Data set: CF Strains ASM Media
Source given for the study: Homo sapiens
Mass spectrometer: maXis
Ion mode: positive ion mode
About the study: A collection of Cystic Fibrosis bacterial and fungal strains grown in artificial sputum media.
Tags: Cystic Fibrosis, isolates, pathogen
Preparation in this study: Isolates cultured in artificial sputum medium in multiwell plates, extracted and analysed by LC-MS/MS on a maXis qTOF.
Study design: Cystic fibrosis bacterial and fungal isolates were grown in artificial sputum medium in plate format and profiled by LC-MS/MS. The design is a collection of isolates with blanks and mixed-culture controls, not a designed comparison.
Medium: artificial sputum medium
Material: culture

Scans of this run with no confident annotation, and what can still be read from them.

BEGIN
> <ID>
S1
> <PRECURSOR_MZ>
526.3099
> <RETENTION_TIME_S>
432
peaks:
88.039: 25 = C3H6NO2+
95.857: 14
123.115: 11
124.935: 22
133.101: 12 = C10H13+
147.019: 11
154.146: 11
155.008: 28
164.930: 12
167.077: 12
171.137: 11 = C10H19O2+
173.021: 17 = C3H10O6P+
178.079: 9
183.066: 10 = C9H11O4+
197.227: 13 = C14H29+
197.923: 10
234.207: 10 = C12H28NO3+
242.276: 13
259.906: 9
262.979: 11
267.267: 10 = C18H35O+
268.976: 14
282.910: 12
286.280: 11
309.317: 11 = C21H41O+
316.246: 15 = C17H34NO4+
318.207: 10
341.307: 100 = C21H41O3+
342.309: 28
343.316: 14
351.185: 9
354.300: 11 = C21H40NO3+
355.314: 11
371.191: 10
465.221: 11
509.371: 10
END
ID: A weak lead: LPS 18:0, C24H48NO9P, [M+H]+.

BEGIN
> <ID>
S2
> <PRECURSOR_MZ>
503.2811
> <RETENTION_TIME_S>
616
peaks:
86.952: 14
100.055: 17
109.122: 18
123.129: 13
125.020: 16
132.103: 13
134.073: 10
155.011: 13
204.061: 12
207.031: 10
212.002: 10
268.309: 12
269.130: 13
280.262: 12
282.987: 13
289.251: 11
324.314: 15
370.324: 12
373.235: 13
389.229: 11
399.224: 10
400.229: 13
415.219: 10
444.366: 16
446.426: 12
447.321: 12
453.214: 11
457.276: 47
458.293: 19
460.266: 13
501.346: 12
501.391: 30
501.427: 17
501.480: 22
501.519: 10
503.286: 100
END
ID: Losses from the precursor: CH2O2 to 457.276. Low-mass fragments fit 132.103 C6H14NO2+.

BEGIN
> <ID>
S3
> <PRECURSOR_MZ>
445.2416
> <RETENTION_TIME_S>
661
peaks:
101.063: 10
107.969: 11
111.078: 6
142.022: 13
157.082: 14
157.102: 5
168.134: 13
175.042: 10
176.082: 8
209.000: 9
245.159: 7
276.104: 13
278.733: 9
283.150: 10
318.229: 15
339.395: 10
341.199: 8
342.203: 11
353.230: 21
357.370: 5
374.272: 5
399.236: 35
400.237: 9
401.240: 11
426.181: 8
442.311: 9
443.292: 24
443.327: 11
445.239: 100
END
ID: Losses from the precursor: CH2O2 to 399.236. Low-mass fragments fit 157.102 C12H13+.

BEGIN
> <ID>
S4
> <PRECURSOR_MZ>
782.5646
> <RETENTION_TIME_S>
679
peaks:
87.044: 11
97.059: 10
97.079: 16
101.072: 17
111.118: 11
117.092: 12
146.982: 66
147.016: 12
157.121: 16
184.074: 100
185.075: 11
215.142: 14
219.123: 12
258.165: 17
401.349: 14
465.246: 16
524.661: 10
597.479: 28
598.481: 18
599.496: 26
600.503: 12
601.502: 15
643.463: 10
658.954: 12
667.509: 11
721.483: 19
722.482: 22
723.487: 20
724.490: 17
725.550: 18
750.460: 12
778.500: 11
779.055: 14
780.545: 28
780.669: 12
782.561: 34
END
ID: Losses from the precursor: C3H9N to 723.487. Low-mass fragments fit 117.092 C6H13O2+, 111.118 C8H15+, 101.072 C4H9N2O+, 87.044 C4H7O2+.

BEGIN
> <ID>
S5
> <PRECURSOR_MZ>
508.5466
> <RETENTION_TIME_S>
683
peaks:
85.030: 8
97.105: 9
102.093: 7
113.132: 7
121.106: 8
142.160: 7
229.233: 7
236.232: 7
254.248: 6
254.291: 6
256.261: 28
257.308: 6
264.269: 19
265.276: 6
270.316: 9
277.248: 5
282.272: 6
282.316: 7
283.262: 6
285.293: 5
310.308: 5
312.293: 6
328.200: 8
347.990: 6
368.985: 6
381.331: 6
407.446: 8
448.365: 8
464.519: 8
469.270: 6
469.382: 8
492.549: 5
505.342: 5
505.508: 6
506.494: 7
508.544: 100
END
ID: Ion formula probably C34H70NO+. This scan alone may not settle the call.
